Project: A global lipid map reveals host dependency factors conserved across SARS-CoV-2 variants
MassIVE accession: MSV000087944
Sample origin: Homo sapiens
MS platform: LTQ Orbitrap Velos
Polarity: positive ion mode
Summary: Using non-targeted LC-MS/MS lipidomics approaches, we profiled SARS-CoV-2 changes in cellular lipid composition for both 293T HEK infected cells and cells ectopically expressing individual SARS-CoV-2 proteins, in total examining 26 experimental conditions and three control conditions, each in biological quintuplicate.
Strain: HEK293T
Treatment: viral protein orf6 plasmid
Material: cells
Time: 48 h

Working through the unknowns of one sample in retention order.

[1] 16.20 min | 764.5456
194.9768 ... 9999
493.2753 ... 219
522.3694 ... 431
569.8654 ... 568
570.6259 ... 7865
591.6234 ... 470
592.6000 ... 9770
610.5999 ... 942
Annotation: Tentative composition C40H79NO10P+. This scan alone may not settle the call.

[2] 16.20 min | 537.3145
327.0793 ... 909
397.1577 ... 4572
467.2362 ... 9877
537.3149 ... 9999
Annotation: Tentative composition C33H46O4P+. Class: Organic phosphoric acids and derivatives. Confidence 0.81.
Chance of each structure for C33H45O4P [M+H]+: tris[4-(2-methylbutan-2-yl)phenyl] phosphate, CCC(C)(C)c1ccc(OP(=O)(Oc2ccc(C(C)(C)CC)cc2)Oc2ccc(C(C)(C)CC)cc2)cc1 36%; tris[2-(2-methylbutan-2-yl)phenyl] phosphate, CCC(C)(C)c1ccccc1OP(=O)(Oc1ccccc1C(C)(C)CC)Oc1ccccc1C(C)(C)CC 10%; tris(2-pentylphenyl) phosphate, CCCCCc1ccccc1OP(=O)(Oc1ccccc1CCCCC)Oc1ccccc1CCCCC 4%; tris(4-pentylphenyl) phosphate, CCCCCc1ccc(OP(=O)(Oc2ccc(CCCCC)cc2)Oc2ccc(CCCCC)cc2)cc1 4%; something else 46%
Annotated peaks: 327.0793: C18H16O4P+; 397.1577: C23H26O4P+; 467.2362: C28H36O4P+; 537.3149: C33H46O4P+ precursor

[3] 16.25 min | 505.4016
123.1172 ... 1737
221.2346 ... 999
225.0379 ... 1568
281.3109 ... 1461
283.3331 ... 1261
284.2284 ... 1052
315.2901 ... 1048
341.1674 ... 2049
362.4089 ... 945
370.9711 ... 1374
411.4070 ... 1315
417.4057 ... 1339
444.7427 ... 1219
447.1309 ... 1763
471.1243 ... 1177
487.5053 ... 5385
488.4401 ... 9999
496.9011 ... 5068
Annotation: Tentative composition C30H53N2O4+. This scan alone may not settle the call. Some main peaks are unassigned, so the spectrum may be mixed.

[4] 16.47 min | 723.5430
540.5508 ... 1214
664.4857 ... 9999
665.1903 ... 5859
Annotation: Composition C39H77N2NaO6P+; not identified further. This scan alone may not settle the call.

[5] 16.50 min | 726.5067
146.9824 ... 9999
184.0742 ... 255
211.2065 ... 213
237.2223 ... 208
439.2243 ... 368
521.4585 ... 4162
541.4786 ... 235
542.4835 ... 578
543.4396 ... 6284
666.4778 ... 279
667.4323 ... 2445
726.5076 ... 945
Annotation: Likely formula C38H74NO8P ([M+Na]+, ion C38H74NNaO8P+). Class: Glycerophospholipids. Confidence 0.87.
Annotated peaks: 146.9824: C2H5NaO4P+; 521.4585: C33H61O4+; 543.4396: C33H60NaO4+; 667.4323: C35H65NaO8P+; 726.5076: C38H74NNaO8P+ precursor

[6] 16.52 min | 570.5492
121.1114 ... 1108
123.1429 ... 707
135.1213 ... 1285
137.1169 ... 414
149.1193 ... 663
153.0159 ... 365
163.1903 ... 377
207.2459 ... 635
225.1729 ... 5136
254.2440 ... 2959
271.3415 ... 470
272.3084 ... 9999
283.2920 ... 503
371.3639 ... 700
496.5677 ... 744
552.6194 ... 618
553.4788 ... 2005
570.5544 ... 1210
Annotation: Tentative composition C35H72NO4+. This scan alone may not settle the call. Some main peaks are unassigned, so the spectrum may be mixed.

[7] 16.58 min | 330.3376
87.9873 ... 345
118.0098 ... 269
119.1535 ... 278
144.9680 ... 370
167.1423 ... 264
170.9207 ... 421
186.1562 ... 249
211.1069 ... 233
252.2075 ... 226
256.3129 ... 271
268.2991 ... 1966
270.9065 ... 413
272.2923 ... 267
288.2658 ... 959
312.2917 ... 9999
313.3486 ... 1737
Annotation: Tentative composition C20H44NO2+. Some main peaks are unassigned, so the spectrum may be mixed.

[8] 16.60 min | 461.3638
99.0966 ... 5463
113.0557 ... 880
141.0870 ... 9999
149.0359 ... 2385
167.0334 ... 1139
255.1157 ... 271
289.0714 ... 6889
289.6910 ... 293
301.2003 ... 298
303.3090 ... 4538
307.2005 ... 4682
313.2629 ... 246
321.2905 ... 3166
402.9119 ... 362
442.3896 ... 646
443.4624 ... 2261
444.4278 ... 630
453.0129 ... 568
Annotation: Composition C29H49O4+; not identified further. This scan alone may not settle the call. Some main peaks are unassigned, so the spectrum may be mixed.

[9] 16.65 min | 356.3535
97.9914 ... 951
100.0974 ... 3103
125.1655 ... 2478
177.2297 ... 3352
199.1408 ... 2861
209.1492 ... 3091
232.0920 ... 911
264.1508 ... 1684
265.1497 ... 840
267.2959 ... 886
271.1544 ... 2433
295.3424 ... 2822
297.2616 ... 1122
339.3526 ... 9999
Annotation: Composition C22H46NO2+; not identified further. Some main peaks are unassigned, so the spectrum may be mixed.

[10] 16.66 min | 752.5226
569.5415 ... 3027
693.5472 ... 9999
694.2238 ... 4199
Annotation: Composition C40H76NNaO8P+; not identified further. This scan alone may not settle the call.

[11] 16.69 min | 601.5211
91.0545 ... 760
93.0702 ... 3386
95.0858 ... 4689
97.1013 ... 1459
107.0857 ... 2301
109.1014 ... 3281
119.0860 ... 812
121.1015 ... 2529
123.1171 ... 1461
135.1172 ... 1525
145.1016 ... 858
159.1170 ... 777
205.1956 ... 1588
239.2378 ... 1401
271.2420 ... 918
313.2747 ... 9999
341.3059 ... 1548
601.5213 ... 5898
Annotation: Tentative composition C39H69O4+.
Annotated peaks: 91.0545: C7H7+; 93.0702: C7H9+; 95.0858: C7H11+; 97.1013: C7H13+; 107.0857: C8H11+; 109.1014: C8H13+; 119.0860: C9H11+; 121.1015: C9H13+; 123.1171: C9H15+; 135.1172: C10H15+; 145.1016: C11H13+; 159.1170: C12H15+; 205.1956: C15H25+; 239.2378: C16H31O+; 313.2747: C19H37O3+; 341.3059: C21H41O3+; 601.5213: C39H69O4+ precursor

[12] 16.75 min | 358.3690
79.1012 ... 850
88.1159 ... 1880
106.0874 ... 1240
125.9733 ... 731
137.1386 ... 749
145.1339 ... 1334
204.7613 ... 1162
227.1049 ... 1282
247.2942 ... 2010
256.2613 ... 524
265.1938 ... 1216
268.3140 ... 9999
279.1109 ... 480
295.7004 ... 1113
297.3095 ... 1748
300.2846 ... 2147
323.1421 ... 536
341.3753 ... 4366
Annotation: Composition C22H48NO2+; not identified further.

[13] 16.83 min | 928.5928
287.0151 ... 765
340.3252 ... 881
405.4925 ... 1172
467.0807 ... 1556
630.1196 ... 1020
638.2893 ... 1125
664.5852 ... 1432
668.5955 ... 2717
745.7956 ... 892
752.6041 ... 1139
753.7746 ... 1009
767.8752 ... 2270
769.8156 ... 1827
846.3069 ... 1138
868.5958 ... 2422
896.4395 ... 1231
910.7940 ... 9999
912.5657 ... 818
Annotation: Tentative composition C49H87NO13P+. This scan alone may not settle the call.

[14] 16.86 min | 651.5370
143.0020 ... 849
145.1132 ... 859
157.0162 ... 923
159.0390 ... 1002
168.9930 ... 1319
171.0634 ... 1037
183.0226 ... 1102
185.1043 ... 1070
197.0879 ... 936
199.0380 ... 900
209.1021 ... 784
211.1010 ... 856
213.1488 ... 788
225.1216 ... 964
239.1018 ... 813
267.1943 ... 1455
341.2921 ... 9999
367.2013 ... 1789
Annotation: Tentative composition C43H71O4+. This scan alone may not settle the call. Some main peaks are unassigned, so the spectrum may be mixed.

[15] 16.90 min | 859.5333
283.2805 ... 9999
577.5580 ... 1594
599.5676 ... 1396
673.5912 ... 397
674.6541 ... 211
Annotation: Tentative composition C43H81NaO13P+. This scan alone may not settle the call. Some main peaks are unassigned, so the spectrum may be mixed.

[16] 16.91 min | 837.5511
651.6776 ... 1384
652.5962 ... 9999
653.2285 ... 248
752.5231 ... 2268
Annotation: Probably PI 34:1, C43H81O13P, as [M+H]+. Another ion of the same compound would help confirm this. Confidence 0.73.

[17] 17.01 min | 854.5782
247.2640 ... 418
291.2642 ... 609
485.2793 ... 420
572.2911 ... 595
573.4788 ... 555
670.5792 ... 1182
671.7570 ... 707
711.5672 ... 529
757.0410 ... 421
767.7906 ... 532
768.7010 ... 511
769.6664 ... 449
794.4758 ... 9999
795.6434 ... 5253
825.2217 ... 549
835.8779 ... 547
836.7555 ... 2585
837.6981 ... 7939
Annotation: Tentative composition C43H85NO13P+. This scan alone may not settle the call. Some main peaks are unassigned, so the spectrum may be mixed.

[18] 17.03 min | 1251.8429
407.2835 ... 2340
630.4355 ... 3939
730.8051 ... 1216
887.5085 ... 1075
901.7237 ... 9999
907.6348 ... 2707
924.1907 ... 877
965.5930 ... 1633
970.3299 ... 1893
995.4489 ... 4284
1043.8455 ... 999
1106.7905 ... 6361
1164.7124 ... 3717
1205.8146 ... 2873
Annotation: Tentative composition C63H112N12NaO12+. Another ion of the same compound would help confirm this. Confidence 0.60.
Annotated peaks: 965.5930: C46H78N12NaO9+; 1205.8146: C62H108N11NaO11+•

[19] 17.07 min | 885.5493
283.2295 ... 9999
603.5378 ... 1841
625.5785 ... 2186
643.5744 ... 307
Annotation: Tentative composition C45H83NaO13P+.

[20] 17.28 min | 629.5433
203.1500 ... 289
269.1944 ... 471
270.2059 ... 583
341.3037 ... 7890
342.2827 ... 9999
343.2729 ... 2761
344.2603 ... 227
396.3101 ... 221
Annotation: Tentative composition C41H71O4+. What was isolated is the M+2 isotope of that ion.

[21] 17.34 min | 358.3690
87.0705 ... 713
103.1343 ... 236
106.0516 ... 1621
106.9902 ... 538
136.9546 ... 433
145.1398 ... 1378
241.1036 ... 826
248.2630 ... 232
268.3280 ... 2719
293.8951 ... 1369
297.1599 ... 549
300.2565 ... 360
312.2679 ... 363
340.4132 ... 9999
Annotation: Tentative composition C22H48NO2+.

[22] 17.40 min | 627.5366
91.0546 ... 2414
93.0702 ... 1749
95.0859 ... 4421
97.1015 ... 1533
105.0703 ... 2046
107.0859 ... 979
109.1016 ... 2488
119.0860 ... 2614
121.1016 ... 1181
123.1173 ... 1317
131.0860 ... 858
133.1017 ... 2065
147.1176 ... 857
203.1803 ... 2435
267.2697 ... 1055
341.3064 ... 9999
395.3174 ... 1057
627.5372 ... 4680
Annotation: Tentative composition C41H71O4+.
Annotated peaks: 91.0546: C7H7+; 93.0702: C7H9+; 95.0859: C7H11+; 97.1015: C7H13+; 105.0703: C8H9+; 107.0859: C8H11+; 109.1016: C8H13+; 119.0860: C9H11+; 121.1016: C9H13+; 123.1173: C9H15+; 131.0860: C10H11+; 133.1017: C10H13+; 147.1176: C11H15+; 203.1803: C15H23+; 267.2697: C18H35O+; 341.3064: C21H41O3+; 395.3174: C24H43O4+; 627.5372: C41H71O4+ precursor

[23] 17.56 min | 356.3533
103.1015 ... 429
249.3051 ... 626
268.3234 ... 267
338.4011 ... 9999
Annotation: Composition C22H46NO2+; not identified further. Some main peaks are unassigned, so the spectrum may be mixed.

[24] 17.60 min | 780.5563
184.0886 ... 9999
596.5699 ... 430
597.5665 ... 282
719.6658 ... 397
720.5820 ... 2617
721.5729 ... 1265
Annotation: Probably PC 36:5, C44H78NO8P, as [M+H]+. Confidence 0.85.

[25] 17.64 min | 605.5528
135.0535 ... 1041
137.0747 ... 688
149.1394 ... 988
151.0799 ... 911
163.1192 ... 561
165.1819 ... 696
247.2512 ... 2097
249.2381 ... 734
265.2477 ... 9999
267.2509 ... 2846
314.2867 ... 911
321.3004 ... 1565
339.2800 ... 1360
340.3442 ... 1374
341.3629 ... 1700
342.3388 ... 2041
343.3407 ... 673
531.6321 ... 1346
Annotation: Tentative composition C39H73O4+. This scan alone may not settle the call. Some main peaks are unassigned, so the spectrum may be mixed.
